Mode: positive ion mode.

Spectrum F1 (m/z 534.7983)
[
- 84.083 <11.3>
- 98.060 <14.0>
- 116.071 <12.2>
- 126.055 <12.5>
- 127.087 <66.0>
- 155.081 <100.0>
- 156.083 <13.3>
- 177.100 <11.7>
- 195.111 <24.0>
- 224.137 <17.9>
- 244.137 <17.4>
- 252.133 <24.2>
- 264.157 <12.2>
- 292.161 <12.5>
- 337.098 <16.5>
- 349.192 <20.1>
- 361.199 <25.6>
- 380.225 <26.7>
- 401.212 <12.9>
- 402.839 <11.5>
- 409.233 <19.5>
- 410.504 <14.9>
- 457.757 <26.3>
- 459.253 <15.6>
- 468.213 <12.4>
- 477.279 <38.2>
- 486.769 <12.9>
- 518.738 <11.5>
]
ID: Low-mass fragments fit 127.087 C6H11N2O+, 116.071 C5H10NO2+. RT = 2.5 min

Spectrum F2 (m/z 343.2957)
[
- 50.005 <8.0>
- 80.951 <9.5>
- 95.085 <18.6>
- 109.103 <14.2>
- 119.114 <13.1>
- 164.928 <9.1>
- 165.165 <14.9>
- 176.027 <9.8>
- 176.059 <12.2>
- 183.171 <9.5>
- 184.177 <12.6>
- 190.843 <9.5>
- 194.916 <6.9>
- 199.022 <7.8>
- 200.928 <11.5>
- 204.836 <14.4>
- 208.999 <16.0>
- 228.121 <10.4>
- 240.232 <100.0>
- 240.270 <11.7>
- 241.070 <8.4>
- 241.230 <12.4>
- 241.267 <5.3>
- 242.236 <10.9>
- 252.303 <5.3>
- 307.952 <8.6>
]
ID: Ion formula C19H39N2O3+; adduct and structure open. RT = 5.3 min

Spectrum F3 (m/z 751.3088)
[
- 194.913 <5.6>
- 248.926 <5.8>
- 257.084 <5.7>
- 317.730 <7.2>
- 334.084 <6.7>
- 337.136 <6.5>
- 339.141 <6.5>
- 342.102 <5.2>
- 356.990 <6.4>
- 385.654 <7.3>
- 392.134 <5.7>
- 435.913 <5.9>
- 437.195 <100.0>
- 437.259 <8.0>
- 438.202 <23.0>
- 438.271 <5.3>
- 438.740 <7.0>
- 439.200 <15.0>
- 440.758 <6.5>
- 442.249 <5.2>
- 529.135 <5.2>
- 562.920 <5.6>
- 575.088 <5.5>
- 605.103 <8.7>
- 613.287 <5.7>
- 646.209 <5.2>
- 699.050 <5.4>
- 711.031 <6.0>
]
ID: Ranked ion formulas (unconfirmed): C40H51N2O8S2+ 0.15. RT = 5.9 min

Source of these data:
Source: Homo sapiens
Acquired on: maXis
Material: mouth rinse
Method: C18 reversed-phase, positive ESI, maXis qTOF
Study: Cross Sectional CF Sputum Samples
